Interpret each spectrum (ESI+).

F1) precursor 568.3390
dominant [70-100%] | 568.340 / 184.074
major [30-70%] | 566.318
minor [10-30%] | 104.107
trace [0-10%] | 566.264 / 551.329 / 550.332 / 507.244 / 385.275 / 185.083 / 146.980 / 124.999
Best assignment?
Likely the lipid LPC 22:6 (C30H50NO7P, [M+H]+). Estimated probability 0.82. Observed at 4.2 min.
Annotated peaks: m/z 104.107 C5H14NO+; m/z 184.074 C5H15NO4P+; m/z 385.275 C25H37O3+; m/z 550.332 C30H49NO6P+ (H2O lost); m/z 568.340 C30H51NO7P+ precursor

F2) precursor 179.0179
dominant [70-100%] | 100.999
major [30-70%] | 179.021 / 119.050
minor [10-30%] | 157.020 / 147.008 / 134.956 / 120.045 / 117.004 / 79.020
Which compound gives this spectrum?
Tentative composition C4H12NaO2S2+. Another ion of the same compound would help confirm this. Observed at 4.3 min.

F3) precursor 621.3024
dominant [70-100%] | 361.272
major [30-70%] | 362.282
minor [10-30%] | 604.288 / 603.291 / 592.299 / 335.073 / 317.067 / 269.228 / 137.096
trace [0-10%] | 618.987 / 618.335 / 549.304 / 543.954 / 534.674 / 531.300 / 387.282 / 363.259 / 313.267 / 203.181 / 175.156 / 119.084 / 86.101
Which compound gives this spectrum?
Tentative composition C29H50O12P+. Observed at 4.2 min.

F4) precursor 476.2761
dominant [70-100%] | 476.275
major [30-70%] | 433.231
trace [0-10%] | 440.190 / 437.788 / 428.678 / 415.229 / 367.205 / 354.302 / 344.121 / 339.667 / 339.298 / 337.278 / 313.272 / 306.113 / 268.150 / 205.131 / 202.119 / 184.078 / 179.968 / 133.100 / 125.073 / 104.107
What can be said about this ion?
Likely the lipid LPE 16:0 (C21H44NO7P, [M+Na]+). Estimated probability 0.74. Observed at 4.4 min.
Annotated peaks: m/z 104.107 C5H14NO+; m/z 179.968 CH4NNaO6P+; m/z 367.205 C20H32O4P+; m/z 433.231 C19H39NaO7P+ (C2H5N lost); m/z 476.275 C21H44NNaO7P+ precursor

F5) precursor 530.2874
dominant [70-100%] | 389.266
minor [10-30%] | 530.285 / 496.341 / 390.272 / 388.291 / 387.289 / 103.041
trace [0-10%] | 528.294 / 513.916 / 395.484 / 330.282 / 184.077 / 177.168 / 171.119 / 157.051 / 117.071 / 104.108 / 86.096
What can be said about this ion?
Composition C26H45NO8P+; not identified further. This scan alone may not settle the call. Observed at 4.4 min.

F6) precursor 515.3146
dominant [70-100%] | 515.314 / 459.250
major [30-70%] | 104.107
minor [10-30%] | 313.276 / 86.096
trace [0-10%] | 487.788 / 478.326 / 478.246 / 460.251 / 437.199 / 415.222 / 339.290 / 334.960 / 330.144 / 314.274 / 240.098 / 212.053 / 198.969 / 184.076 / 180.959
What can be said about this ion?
Low-mass fragments fit 104.107 C5H14NO+, 86.096 C5H12N+. Possible markers: 104.107 (choline). Observed at 4.5 min.

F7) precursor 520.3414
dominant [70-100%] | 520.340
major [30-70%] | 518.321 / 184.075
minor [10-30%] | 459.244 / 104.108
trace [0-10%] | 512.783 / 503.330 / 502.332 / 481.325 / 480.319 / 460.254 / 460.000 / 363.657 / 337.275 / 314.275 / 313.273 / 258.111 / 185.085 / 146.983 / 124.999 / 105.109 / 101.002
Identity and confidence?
Ion C26H51NO7P+, likely [M+H]+ of C26H50NO7P; structure open. Estimated probability 0.79. Observed at 4.3 min.
Annotated peaks: m/z 104.108 C5H14NO+; m/z 184.075 C5H15NO4P+; m/z 313.273 C19H37O3+; m/z 337.275 C21H37O3+; m/z 502.332 C26H49NO6P+ (H2O lost); m/z 520.340 C26H51NO7P+ precursor

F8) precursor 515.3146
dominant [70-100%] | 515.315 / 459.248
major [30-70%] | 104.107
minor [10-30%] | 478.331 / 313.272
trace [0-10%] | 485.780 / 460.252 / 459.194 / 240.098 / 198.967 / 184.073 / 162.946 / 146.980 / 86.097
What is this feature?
Low-mass fragments fit 104.107 C5H14NO+, 86.097 C5H12N+. Possible markers: 104.107 (choline). Observed at 4.4 min.

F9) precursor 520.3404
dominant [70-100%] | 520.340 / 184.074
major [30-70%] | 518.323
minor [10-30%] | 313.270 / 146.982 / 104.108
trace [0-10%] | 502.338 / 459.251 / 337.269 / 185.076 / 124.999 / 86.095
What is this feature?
Tentatively the lipid LPC 18:2 (C26H50NO7P, [M+H]+). This scan alone may not settle the call. Estimated probability 0.53. Observed at 4.3 min.
Annotated peaks: m/z 104.108 C5H14NO+; m/z 124.999 C2H6O4P+; m/z 184.074 C5H15NO4P+; m/z 520.340 C26H51NO7P+ precursor

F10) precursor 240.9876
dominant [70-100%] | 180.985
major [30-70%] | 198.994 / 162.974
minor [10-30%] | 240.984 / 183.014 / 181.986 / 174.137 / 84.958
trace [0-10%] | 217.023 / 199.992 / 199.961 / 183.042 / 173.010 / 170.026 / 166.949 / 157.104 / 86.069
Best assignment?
Likely inorganic or metal-containing ion. Estimated probability 0.80. Observed at 4.5 min.

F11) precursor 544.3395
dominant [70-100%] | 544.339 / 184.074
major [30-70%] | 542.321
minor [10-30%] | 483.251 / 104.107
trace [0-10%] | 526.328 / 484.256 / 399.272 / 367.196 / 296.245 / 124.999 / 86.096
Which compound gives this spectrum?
Likely the lipid LPC 20:4 (C28H50NO7P, [M+H]+). Estimated probability 0.70. Observed at 4.1 min.
Annotated peaks: m/z 86.096 C5H12N+; m/z 104.107 C5H14NO+; m/z 124.999 C2H6O4P+; m/z 184.074 C5H15NO4P+; m/z 526.328 C28H49NO6P+ (H2O lost); m/z 544.339 C28H51NO7P+ precursor

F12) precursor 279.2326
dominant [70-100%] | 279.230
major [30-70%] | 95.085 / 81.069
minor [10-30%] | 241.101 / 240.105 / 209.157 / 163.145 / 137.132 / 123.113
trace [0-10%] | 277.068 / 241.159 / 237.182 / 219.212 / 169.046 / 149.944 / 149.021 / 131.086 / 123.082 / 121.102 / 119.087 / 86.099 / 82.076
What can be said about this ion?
Ranked ion formulas (unconfirmed): C18H31O2+ (33% of fragment height). Precursor loses C2H4O2 to 219.212. Low-mass fragments fit 137.132 C10H17+, 121.102 C9H13+, 95.085 C7H11+, 81.069 C6H9+. Observed at 4.5 min.

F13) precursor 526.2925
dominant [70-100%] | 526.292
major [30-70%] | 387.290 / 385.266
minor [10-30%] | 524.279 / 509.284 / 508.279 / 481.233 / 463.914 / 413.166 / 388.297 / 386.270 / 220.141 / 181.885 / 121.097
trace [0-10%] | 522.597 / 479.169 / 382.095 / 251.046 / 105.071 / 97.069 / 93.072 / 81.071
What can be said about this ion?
Tentative composition C27H45NO7P+. Observed at 4.2 min.

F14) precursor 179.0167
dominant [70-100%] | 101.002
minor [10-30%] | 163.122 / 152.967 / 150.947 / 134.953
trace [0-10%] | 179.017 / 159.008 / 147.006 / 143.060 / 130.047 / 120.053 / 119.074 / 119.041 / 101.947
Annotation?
Tentative composition C4H12NaO2S2+. This scan alone may not settle the call. Estimated probability 0.71. Observed at 4.4 min.
Annotated peaks: m/z 101.002 C2H6NaOS+ (C2H6OS lost); m/z 179.017 C4H12NaO2S2+ precursor

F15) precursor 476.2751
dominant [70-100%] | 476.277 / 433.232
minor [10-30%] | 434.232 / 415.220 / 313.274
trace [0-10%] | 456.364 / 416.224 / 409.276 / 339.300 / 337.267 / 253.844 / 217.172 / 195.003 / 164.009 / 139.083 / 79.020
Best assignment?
Tentatively the lipid LPE 16:0 (C21H44NO7P, [M+Na]+). Estimated probability 0.59. Observed at 4.4 min.
Annotated peaks: m/z 164.009 C2H8NNaO4P+; m/z 195.003 C3H9NaO6P+; m/z 313.274 C19H37O3+; m/z 415.220 C19H37NaO6P+ (C2H7NO lost); m/z 433.232 C19H39NaO7P+ (C2H5N lost); m/z 476.277 C21H44NNaO7P+ precursor

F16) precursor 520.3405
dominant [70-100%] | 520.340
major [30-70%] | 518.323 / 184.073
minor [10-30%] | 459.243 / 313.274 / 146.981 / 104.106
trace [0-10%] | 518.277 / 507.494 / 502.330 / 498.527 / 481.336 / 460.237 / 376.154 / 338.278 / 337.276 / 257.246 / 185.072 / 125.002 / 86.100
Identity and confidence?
Ion C26H51NO7P+, likely [M+H]+ of C26H50NO7P; structure open. Likely class: Glycerophospholipids. Estimated probability 0.94. Observed at 4.2 min.
Annotated peaks: m/z 184.073 C5H15NO4P+; m/z 313.274 C19H37O3+; m/z 337.276 C21H37O3+; m/z 502.330 C26H49NO6P+ (H2O lost); m/z 520.340 C26H51NO7P+ precursor

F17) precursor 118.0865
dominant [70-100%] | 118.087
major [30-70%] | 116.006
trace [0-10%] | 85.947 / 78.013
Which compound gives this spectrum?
Tentative composition C5H12NO2+. This scan alone may not settle the call. Observed at 4.3 min.

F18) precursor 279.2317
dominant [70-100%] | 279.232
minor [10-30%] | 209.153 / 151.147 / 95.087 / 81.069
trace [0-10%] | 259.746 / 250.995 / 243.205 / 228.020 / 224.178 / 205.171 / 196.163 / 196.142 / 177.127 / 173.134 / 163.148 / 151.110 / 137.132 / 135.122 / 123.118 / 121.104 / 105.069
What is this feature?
Composition C18H31O2+; not identified further. Observed at 4.5 min.

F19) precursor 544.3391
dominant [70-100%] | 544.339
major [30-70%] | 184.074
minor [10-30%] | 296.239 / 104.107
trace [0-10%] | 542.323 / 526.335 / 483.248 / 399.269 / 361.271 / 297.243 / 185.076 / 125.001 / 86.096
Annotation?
Tentatively the lipid LPC 20:4 (C28H50NO7P, [M+H]+). Estimated probability 0.58. Observed at 4.2 min.
Annotated peaks: m/z 86.096 C5H12N+; m/z 104.107 C5H14NO+; m/z 125.001 C2H6O4P+; m/z 184.074 C5H15NO4P+; m/z 296.239 C21H30N+; m/z 544.339 C28H51NO7P+ precursor

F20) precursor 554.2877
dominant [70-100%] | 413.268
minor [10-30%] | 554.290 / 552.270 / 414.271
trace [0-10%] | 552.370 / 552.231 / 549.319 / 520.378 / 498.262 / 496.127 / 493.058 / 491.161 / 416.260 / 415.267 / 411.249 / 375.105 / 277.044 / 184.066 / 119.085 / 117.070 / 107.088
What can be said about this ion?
Precursor loses C2H8NO4P to 413.268. Low-mass fragments fit 119.085 C9H11+, 117.070 C9H9+. Observed at 4.4 min.

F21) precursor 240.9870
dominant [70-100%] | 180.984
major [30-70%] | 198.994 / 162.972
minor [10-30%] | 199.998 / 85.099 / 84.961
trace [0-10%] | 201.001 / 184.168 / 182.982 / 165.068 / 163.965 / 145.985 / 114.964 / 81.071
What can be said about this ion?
Likely inorganic or metal-containing ion. Estimated probability 0.80. Observed at 4.5 min.

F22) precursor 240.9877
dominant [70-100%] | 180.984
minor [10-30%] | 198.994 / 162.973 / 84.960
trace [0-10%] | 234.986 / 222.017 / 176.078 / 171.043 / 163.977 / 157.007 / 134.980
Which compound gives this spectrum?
Likely inorganic or metal-containing ion. Estimated probability 0.80. Observed at 4.5 min.

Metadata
Organism: Mus musculus
MS platform: maXis
Health: autism spectrum disorder model
Data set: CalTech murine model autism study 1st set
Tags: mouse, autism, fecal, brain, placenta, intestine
